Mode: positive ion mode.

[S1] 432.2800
87.0440:4[C4H7O2+] 89.0597:100[C4H9O2+ from *CCOCCO] 90.0629:2 107.0700:2 131.0703:2 133.0858:59[C6H13O3+ from *CCOCCOCCO] 134.0890:2 177.1120:18[C8H17O4+ from *CCOCCOCCOCCO] 221.1380:2 415.2534:14[C18H39O10+]
Assignment: [M+NH4]+ of C18H38O10, probably Nonaethylene glycol, OCCOCCOCCOCCOCCOCCOCCOCCOCCO. Class: Organooxygen compounds. (p = 0.88). It comes off at 2.6 min.
Possible structures for C18H38O10 [M+NH4]+ (probability): Nonaethylene glycol, OCCOCCOCCOCCOCCOCCOCCOCCOCCO 0.88; none of these 0.12

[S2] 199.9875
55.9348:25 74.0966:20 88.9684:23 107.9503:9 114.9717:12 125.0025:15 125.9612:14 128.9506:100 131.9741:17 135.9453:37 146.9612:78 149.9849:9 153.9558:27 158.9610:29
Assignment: Reads as inorganic or metal-containing ion. (p = 0.80). It comes off at 2.7 min.

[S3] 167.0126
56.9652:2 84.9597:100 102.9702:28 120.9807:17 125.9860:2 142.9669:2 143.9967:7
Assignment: Reads as inorganic or metal-containing ion. (p = 0.80). It comes off at 2.7 min.

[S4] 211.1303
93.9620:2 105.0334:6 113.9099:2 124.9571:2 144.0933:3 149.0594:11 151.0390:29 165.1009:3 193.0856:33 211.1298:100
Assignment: The ion is C10H20NaO3+. Another ion of the same compound would help confirm this. It comes off at 2.7 min.

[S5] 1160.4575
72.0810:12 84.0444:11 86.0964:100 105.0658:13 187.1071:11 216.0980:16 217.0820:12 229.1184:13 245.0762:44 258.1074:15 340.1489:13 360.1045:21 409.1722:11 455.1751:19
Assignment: Small ions: 105.0658 C3H9N2O2+, 86.0964 C5H12N+, 84.0444 C4H6NO+, 72.0810 C4H10N+. Commonly read as 86.0964 (leucine or isoleucine immonium), though other structures fit. It comes off at 2.7 min.

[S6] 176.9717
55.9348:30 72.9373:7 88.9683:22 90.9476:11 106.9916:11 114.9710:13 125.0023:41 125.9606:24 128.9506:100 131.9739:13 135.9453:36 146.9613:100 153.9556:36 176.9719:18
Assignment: Reads as inorganic or metal-containing ion. (p = 0.80). It comes off at 2.7 min.

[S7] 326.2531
59.0496:100[C3H7O+] 70.0654:35 87.0441:4 89.0597:59[C4H9O2+] 101.0595:7[C5H9O2+] 103.0753:69[C5H11O2+] 116.0706:7 117.0910:4[C6H13O2+] 120.0806:5 147.1015:33[C7H15O3+] 161.1171:13[C8H17O3+] 205.1427:12 268.8396:4 281.1955:52[C13H29O6+]
Assignment: Tentative composition C15H36NO6+. (p = 0.62). It comes off at 2.7 min.

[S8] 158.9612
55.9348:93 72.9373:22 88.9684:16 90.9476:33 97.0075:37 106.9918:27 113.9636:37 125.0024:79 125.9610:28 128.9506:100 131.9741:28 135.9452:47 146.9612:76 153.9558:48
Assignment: Reads as inorganic or metal-containing ion. (p = 0.80). It comes off at 2.7 min.

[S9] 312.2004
59.0495:6[C3H7O+] 87.0440:100[C4H7O2+] 89.0595:11[C4H9O2+] 101.0595:21[C5H9O2+] 103.0751:5[C5H11O2+] 117.0546:3 131.0703:4 133.0858:4 219.1225:4 295.1750:2
Assignment: Tentative composition C13H30NO7+. (p = 0.66). It comes off at 2.7 min.
Possible structures for C13H26O7 [M+NH4]+ (probability): COCCOCCOCCOCCOCCC(=O)OC 0.07; COCCOCCOCCOCCOCCOC(C)=O 0.07; none of these 0.86

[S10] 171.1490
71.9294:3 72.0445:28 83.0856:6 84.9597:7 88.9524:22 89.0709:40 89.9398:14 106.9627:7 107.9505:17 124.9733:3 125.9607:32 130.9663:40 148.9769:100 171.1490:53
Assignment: Tentative composition C9H19N2O+. Some main peaks are unassigned, so the spectrum may be mixed. It comes off at 2.7 min.

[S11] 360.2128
63.9127:3 70.0653:15[C4H8N+] 84.0448:3 86.0964:56[C5H12N+] 156.1019:6[C8H14NO2+] 163.0749:3 183.1125:5[C9H15N2O2+] 184.0961:4[C9H14NO3+] 201.1232:100[C9H17N2O3+] 229.1181:12[C10H17N2O4+] 343.7292:3
Assignment: [M+H]+ of C16H29N3O6; a weak lead is Asp-Leu-Ile, CCC(C)C(NC(=O)C(CC(C)C)NC(=O)C(N)CC(=O)O)C(=O)O or something close to it. Class: Polypeptides. (p = 0.51). It comes off at 2.8 min.
Possible structures for C16H29N3O6 [M+H]+ (probability): Asp-Ile-Ile, CCC(C)C(NC(=O)C(NC(=O)C(N)CC(=O)O)C(C)CC)C(=O)O 0.11; Asp-Leu-Ile, CCC(C)C(NC(=O)C(CC(C)C)NC(=O)C(N)CC(=O)O)C(=O)O 0.08; Asp-Leu-Leu, CC(C)CC(NC(=O)C(CC(C)C)NC(=O)C(N)CC(=O)O)C(=O)O 0.07; Asp-Ile-Leu, CCC(C)C(NC(=O)C(N)CC(=O)O)C(=O)NC(CC(C)C)C(=O)O 0.07; none of these 0.67

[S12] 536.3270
58.0626:6 67.0553:6 68.0154:6 70.0654:29 86.0964:6 87.0441:100[C4H7O2+] 89.0596:14[C4H9O2+] 113.0594:24[C6H9O2+] 131.0703:7[C6H11O3+] 133.0859:11[C6H13O3+] 136.8734:6 212.9536:6 377.6745:7 460.4272:6
Assignment: Tentative composition C22H50NO13+. (p = 0.84). It comes off at 2.8 min.

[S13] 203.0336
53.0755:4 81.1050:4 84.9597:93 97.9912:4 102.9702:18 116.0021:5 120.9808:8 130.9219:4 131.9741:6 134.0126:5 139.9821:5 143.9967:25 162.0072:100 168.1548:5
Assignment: Reads as calcium adduct ion (CaC5H11N2O4+). (p = 0.66). It comes off at 2.8 min.

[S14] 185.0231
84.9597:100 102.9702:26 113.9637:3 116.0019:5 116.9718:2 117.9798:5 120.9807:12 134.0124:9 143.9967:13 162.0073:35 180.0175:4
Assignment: Reads as calcium adduct ion (CaC5H9N2O3+). (p = 0.93). It comes off at 2.8 min.

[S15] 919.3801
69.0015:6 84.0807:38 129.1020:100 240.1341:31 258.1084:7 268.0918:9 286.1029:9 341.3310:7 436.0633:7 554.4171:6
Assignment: Small ions: 129.1020 C6H13N2O+, 84.0807 C5H10N+. Commonly read as 84.0807 (lysine or pipecolate immonium), though other structures fit. It comes off at 2.8 min.

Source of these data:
Organism or sample type: Homo sapiens
Mass spectrometer: Q Exactive
Preparation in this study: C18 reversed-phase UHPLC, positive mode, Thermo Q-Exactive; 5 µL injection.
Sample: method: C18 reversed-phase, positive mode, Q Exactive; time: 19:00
Study: SEED - - part 1 Jan 2018
Keywords: SEED, Human
